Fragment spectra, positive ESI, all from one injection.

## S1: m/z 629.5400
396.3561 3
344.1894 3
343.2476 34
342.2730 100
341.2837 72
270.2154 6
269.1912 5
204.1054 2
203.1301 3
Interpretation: Tentative composition C41H71O4+. The selected precursor is its M+2 isotope peak. Eluted at 16.9 min.

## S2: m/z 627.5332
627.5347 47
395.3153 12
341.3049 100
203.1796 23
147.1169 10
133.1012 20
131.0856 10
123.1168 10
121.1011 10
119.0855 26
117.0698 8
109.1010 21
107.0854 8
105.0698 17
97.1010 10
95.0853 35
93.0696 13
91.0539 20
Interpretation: Tentative composition C41H71O4+. Eluted at 17.0 min.
Peak formulas, by exact mass: m/z 91.0539 C7H7+; m/z 93.0696 C7H9+; m/z 95.0853 C7H11+; m/z 97.1010 C7H13+; m/z 105.0698 C8H9+; m/z 107.0854 C8H11+; m/z 109.1010 C8H13+; m/z 117.0698 C9H9+; m/z 119.0855 C9H11+; m/z 121.1011 C9H13+; m/z 123.1168 C9H15+; m/z 131.0856 C10H11+; m/z 133.1012 C10H13+; m/z 147.1169 C11H15+; m/z 203.1796 C15H23+; m/z 341.3049 C21H41O3+; m/z 395.3153 C24H43O4+; m/z 627.5347 C41H71O4+ (precursor)

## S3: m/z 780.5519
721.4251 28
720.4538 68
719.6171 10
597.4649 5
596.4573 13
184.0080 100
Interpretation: Tentative composition C44H79NO8P+. Eluted at 17.1 min.

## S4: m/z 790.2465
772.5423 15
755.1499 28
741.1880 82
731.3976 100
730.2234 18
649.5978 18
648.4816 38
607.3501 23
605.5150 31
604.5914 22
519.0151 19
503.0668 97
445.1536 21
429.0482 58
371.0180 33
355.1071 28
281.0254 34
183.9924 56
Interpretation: Likely siloxane background ion. This scan alone may not settle the call. Eluted at 17.2 min.

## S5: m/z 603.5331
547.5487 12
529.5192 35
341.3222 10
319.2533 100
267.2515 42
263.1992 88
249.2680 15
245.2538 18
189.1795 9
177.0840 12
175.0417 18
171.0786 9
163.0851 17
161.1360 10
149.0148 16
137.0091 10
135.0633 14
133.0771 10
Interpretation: Tentative composition C39H71O4+. Eluted at 17.3 min.

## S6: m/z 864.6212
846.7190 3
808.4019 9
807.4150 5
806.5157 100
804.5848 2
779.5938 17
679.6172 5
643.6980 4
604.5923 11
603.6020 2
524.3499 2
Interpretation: Tentative composition C46H90NO11S+. This scan alone may not settle the call. Some main peaks are unassigned, so the spectrum may be mixed. Eluted at 17.3 min.

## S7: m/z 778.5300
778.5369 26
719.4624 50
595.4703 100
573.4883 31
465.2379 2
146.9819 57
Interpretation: Tentative composition C42H78NNaO8P+. Eluted at 17.4 min.
Peak formulas, by exact mass: m/z 146.9819 C2H5NaO4P+; m/z 573.4883 C37H65O4+; m/z 719.4624 C39H69NaO8P+; m/z 778.5369 C42H78NNaO8P+ (precursor)

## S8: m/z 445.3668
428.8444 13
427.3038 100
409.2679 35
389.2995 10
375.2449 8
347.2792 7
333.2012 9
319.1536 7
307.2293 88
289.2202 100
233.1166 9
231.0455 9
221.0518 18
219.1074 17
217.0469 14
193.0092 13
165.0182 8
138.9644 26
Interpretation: Tentative composition C29H49O3+. This scan alone may not settle the call. Some main peaks are unassigned, so the spectrum may be mixed. Eluted at 17.5 min.

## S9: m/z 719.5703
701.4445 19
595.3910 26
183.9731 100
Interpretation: Tentative composition C39H80N2O7P+. This scan alone may not settle the call. Some main peaks are unassigned, so the spectrum may be mixed. Eluted at 17.5 min.

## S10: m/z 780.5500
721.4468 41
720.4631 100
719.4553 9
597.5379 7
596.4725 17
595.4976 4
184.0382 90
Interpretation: Tentative composition C44H79NO8P+. Some main peaks are unassigned, so the spectrum may be mixed. Eluted at 17.6 min.

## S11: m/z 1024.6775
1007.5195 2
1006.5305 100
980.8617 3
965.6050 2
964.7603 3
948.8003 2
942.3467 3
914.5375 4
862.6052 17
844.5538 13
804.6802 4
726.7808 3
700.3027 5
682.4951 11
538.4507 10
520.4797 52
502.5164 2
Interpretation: Tentative composition C52H98NO18+. This scan alone may not settle the call. Some main peaks are unassigned, so the spectrum may be mixed. Eluted at 17.8 min.

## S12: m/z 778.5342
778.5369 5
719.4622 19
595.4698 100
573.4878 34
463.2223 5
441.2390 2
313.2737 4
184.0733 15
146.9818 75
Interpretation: Tentative composition C42H78NNaO8P+. Eluted at 17.9 min.
Peak formulas, by exact mass: m/z 146.9818 C2H5NaO4P+; m/z 463.2223 C23H37NaO6P+; m/z 573.4878 C37H65O4+; m/z 719.4622 C39H69NaO8P+; m/z 778.5369 C42H78NNaO8P+ (precursor)

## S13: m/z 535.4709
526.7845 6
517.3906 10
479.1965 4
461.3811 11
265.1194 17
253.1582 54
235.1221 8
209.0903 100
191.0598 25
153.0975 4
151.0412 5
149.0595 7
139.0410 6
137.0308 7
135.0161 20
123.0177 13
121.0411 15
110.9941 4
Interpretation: Composition C34H63O4+; not identified further. This scan alone may not settle the call. Some main peaks are unassigned, so the spectrum may be mixed. Eluted at 18.0 min.

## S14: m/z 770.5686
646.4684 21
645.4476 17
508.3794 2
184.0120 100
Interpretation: Tentative composition C43H81NO8P+. This scan alone may not settle the call. Eluted at 18.1 min.

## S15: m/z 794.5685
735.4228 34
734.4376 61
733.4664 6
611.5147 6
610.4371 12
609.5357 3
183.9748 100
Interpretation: Tentative composition C45H81NO8P+. This scan alone may not settle the call. Some main peaks are unassigned, so the spectrum may be mixed. Eluted at 18.1 min.

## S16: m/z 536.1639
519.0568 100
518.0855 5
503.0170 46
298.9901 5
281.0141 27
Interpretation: Likely siloxane background ion. This scan alone may not settle the call. Eluted at 18.4 min.

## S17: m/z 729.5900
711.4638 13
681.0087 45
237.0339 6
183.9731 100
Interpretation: Tentative composition C41H82N2O6P+. This scan alone may not settle the call. Some main peaks are unassigned, so the spectrum may be mixed. Eluted at 18.5 min.

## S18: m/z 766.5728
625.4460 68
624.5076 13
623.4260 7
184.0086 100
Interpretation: Tentative composition C44H81NO7P+. Eluted at 18.7 min.

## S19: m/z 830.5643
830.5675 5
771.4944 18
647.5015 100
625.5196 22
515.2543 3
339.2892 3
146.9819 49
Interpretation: Ion C46H82NNaO8P+, likely [M+Na]+ of C46H82NO8P; structure open. Eluted at 18.8 min.
Peak formulas, by exact mass: m/z 146.9819 C2H5NaO4P+; m/z 625.5196 C41H69O4+; m/z 771.4944 C43H73NaO8P+; m/z 830.5675 C46H82NNaO8P+ (precursor)

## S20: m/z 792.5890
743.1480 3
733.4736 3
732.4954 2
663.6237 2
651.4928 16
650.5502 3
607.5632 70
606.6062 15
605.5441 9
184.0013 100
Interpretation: A weak lead: PC 38:4, C46H84NO8P, [M+H-H2O]+. Eluted at 18.8 min.

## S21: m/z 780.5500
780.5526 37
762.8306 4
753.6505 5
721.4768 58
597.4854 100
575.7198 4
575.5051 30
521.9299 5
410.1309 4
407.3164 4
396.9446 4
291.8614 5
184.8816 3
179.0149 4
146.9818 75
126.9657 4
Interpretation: Ion C42H80NNaO8P+, likely [M+Na]+ of C42H80NO8P; structure open. Likely class: Glycerophospholipids. Eluted at 18.9 min.
Peak formulas, by exact mass: m/z 146.9818 C2H5NaO4P+; m/z 407.3164 C25H43O4+; m/z 575.5051 C37H67O4+; m/z 721.4768 C39H71NaO8P+; m/z 780.5526 C42H80NNaO8P+ (precursor)

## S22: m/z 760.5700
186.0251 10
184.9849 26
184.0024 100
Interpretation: Tentative composition C45H78NO8+. Eluted at 19.2 min.
Peak formulas, by exact mass: m/z 186.0251 C3H8NO8+

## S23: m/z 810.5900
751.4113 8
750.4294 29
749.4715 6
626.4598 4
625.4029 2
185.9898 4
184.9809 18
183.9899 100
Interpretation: Composition C46H83NO8P+; not identified further. The selected precursor is its M+2 isotope peak. Eluted at 19.3 min.

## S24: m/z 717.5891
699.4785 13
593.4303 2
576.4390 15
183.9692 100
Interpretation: Tentative composition C40H82N2O6P+. This scan alone may not settle the call. Some main peaks are unassigned, so the spectrum may be mixed. Eluted at 19.3 min.

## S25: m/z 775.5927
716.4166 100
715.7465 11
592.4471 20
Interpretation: Tentative composition C42H84N2O8P+. Some main peaks are unassigned, so the spectrum may be mixed. Eluted at 19.4 min.

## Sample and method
Species: Homo sapiens
Acquired on: LTQ Velos ETD
Preparation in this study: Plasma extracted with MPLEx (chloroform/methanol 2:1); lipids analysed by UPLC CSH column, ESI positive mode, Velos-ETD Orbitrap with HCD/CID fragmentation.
Method: LC-MS/MS lipidomics, positive mode
Material: blood plasma
Clinical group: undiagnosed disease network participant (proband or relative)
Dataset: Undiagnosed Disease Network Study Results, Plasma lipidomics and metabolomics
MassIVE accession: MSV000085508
